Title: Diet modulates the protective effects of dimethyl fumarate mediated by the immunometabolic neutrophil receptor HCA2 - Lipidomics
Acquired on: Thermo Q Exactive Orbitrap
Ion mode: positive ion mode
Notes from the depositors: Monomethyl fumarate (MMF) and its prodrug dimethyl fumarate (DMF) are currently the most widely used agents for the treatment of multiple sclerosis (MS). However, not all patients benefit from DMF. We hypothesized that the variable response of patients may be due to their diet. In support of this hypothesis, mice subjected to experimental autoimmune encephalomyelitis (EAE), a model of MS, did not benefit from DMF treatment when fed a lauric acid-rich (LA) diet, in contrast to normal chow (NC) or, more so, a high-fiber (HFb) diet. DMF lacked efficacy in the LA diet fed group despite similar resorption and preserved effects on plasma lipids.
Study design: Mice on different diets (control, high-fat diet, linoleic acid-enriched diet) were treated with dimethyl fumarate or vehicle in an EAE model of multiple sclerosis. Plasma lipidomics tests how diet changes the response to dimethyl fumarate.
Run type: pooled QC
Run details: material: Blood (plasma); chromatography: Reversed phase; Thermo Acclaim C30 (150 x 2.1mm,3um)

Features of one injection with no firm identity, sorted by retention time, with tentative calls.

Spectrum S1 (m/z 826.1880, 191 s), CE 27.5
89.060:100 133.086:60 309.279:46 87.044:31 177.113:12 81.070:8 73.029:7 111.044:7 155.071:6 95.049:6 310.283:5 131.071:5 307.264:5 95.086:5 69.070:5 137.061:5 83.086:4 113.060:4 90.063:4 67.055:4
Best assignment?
Small ions: 89.060 C4H9O2+, 87.044 C4H7O2+, 81.070 C6H9+, 73.029 C3H5O2+. Possible markers: 89.060 (polyethylene glycol unit). The spectrum may be mixed.

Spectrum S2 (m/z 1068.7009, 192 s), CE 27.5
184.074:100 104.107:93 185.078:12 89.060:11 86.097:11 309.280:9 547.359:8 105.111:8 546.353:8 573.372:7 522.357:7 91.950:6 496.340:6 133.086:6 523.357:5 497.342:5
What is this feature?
Small ions: 104.107 C5H14NO+, 89.060 C4H9O2+, 86.097 C5H12N+. Possible markers: 104.107 (choline).

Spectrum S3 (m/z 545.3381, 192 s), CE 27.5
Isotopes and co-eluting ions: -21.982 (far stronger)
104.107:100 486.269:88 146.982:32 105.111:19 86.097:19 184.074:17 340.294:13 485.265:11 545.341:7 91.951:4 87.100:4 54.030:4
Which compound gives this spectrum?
Probably LPC 18:1, C26H52NO7P, as [M+Na]+. What was isolated is the M+1 isotope of that ion. Confidence 0.88.

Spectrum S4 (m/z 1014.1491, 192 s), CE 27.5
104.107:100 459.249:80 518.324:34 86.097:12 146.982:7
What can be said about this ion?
Small ions: 104.107 C5H14NO+, 86.097 C5H12N+. Possible markers: 104.107 (choline).

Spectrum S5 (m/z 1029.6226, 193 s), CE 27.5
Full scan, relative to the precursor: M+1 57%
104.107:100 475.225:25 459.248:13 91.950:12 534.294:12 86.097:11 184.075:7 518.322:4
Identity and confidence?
Best ion formula, uncertain: C48H100KN2O14P2+. This ion alone may not settle the call. Confidence 0.65.
Annotated peaks: 86.097: C5H12N+ | 104.107: C5H14NO+

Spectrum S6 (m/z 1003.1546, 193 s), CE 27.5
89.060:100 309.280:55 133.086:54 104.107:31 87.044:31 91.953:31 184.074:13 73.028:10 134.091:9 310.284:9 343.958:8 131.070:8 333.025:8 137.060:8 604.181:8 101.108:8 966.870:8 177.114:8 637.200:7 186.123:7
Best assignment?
Small ions: 104.107 C5H14NO+, 101.108 C5H13N2+, 89.060 C4H9O2+, 87.044 C4H7O2+, 73.028 C3H5O2+. Possible markers: 104.107 (choline), 89.060 (polyethylene glycol unit).

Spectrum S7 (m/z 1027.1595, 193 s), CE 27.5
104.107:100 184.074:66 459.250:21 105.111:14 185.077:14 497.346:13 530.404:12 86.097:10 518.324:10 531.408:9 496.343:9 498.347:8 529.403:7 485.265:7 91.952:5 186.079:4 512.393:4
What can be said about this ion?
Small ions: 104.107 C5H14NO+, 86.097 C5H12N+. Possible markers: 104.107 (choline). The spectrum may be mixed.

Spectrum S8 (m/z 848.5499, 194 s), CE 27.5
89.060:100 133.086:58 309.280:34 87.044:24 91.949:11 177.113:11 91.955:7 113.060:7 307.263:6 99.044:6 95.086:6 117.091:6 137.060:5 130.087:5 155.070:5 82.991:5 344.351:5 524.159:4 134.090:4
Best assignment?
Small ions: 95.086 C7H11+, 89.060 C4H9O2+, 87.044 C4H7O2+. Possible markers: 89.060 (polyethylene glycol unit).

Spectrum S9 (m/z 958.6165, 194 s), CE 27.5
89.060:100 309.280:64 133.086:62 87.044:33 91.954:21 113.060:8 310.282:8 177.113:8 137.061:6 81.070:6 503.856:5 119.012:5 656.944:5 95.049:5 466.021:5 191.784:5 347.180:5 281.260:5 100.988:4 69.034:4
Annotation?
Small ions: 89.060 C4H9O2+, 87.044 C4H7O2+, 81.070 C6H9+. Possible markers: 89.060 (polyethylene glycol unit).

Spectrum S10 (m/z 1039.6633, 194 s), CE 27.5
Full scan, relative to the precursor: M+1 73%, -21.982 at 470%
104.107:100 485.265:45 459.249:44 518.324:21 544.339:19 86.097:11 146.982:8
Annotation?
Small ions: 104.107 C5H14NO+, 86.097 C5H12N+. Possible markers: 104.107 (choline).

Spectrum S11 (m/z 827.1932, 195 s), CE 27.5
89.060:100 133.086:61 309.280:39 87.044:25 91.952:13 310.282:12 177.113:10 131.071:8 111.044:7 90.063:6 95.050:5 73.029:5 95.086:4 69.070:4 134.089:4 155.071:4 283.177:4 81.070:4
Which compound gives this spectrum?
Small ions: 89.060 C4H9O2+, 87.044 C4H7O2+. Possible markers: 89.060 (polyethylene glycol unit). The spectrum may be mixed.

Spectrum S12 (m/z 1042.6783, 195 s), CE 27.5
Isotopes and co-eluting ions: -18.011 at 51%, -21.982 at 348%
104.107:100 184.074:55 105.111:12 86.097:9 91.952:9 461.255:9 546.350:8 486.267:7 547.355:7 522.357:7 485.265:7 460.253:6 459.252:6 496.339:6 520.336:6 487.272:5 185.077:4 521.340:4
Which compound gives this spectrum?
Small ions: 104.107 C5H14NO+, 86.097 C5H12N+. Possible markers: 104.107 (choline).

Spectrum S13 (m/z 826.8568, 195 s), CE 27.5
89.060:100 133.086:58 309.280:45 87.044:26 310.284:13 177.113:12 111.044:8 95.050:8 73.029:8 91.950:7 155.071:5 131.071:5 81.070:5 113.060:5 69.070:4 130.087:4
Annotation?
Small ions: 89.060 C4H9O2+, 87.044 C4H7O2+, 73.029 C3H5O2+. Possible markers: 89.060 (polyethylene glycol unit). The spectrum may be mixed.

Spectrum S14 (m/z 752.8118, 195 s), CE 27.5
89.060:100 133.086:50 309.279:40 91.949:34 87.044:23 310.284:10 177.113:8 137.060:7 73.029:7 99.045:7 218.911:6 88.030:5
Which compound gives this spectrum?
Small ions: 89.060 C4H9O2+, 87.044 C4H7O2+, 73.029 C3H5O2+. Possible markers: 89.060 (polyethylene glycol unit).

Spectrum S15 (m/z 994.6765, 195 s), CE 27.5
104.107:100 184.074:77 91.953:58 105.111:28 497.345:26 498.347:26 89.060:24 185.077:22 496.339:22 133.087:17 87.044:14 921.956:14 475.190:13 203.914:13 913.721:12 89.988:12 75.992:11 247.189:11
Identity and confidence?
Small ions: 104.107 C5H14NO+, 89.060 C4H9O2+, 87.044 C4H7O2+. Possible markers: 104.107 (choline), 89.060 (polyethylene glycol unit).

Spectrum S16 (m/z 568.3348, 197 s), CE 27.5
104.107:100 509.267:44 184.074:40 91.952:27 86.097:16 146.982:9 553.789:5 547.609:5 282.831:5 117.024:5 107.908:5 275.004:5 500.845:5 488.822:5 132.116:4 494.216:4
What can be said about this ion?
Likely formula C28H52NO7P ([M+Na]+, ion C28H52NNaO7P+). Likely class: Glycerophospholipids. Confidence 0.89.
Annotated peaks: 86.097: C5H12N+ | 104.107: C5H14NO+ | 146.982: C2H5NaO4P+ | 509.267: C25H43NaO7P+
